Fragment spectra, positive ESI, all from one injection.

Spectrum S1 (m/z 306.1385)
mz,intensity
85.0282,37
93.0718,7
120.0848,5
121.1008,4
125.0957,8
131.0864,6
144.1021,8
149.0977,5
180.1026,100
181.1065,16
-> Likely formula C13H23NO5S ([M+H]+, ion C13H24NO5S+). This scan alone may not settle the call. (p = 0.82). tR 252 s.
Peak assignments: 180.1026: C10H14NO2+ | 149.0977: C10H13O+ | 144.1021: C7H14NO2+ | 131.0864: C10H11+ | 121.1008: C9H13+ | 120.0848: C5H14NS+ | 85.0282: C4H5O2+

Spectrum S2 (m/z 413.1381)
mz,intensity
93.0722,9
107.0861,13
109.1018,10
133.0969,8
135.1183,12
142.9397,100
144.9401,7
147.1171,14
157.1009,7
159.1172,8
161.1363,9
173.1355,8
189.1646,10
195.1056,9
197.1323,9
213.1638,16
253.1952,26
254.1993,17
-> Fragments with one fitting formula: 159.1172 C12H15+, 147.1171 C11H15+, 135.1183 C10H15+, 133.0969 C5H13N2O2+, 109.1018 C8H13+, 107.0861 C8H11+. No confident formula. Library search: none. tR 270 s.

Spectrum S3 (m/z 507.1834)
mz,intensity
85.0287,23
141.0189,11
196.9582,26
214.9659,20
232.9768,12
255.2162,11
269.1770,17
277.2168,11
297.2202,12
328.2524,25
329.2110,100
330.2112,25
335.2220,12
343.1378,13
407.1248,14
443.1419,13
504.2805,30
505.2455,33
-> Fragments with one fitting formula: 85.0287 C4H5O2+. No confident formula. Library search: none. tR 270 s.

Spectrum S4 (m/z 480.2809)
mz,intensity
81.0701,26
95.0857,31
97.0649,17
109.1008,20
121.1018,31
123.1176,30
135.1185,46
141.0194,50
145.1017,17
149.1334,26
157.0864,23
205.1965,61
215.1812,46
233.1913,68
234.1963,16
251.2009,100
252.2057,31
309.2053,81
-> Likely formula C22H38O10 ([M+NH4]+, ion C22H42NO10+). (p = 0.72). tR 282 s.
Peak assignments: 251.2009: C16H27O2+ | 233.1913: C16H25O+ | 215.1812: C16H23+ | 205.1965: C15H25+ | 157.0864: C8H13O3+ | 149.1334: C11H17+ | 145.1017: C11H13+ | 141.0194: C6H5O4+ | 135.1185: C10H15+ | 123.1176: C9H15+ | 121.1018: C9H13+ | 109.1008: C8H13+ | 97.0649: C6H9O+ | 95.0857: C7H11+ | 81.0701: C6H9+

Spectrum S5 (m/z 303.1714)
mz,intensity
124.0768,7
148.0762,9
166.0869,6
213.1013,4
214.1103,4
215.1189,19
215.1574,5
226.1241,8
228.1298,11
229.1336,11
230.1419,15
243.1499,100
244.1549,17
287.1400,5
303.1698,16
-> [M+H]+ of C17H22N2O3; a weak lead is CCC1=C(C)C(=O)NC1=Cc1[nH]c(C)c(CCC(=O)O)c1C or something close to it. (p = 0.51). tR 290 s.
Candidates for C17H22N2O3 [M+H]+, with the chance of each: CCC1=C(C)C(=O)NC1=Cc1[nH]c(C)c(CCC(=O)O)c1C, p=20% | CCC1=C(CC)C(=Cc2[nH]cc(CCC(=O)O)c2C)NC1=O, p=4% | CCC1=C(C)C(=O)NC1=Cc1cc(C)c(CCCC(=O)O)[nH]1, p=3% | none of these, p=73%
Peak assignments: 303.1698: C17H23N2O3+ (precursor) | 287.1400: C16H19N2O3+ (loss of CH4) | 243.1499: C15H19N2O+ (loss of C2H4O2) | 230.1419: C14H18N2O+• | 229.1336: C14H17N2O+ (loss of C3H6O2) | 226.1241: C15H16NO+ (loss of C2H7NO2) | 215.1189: C13H15N2O+ (loss of C4H8O2) | 166.0869: C9H12NO2+ | 148.0762: C9H10NO+ | 124.0768: C7H10NO+

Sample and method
Organism or sample type: Homo sapiens
Mass spectrometer: maXis
Material: urine
Method: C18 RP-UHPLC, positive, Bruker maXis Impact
Treatment: before probiotic supplement
Clinical group: pregnant
Data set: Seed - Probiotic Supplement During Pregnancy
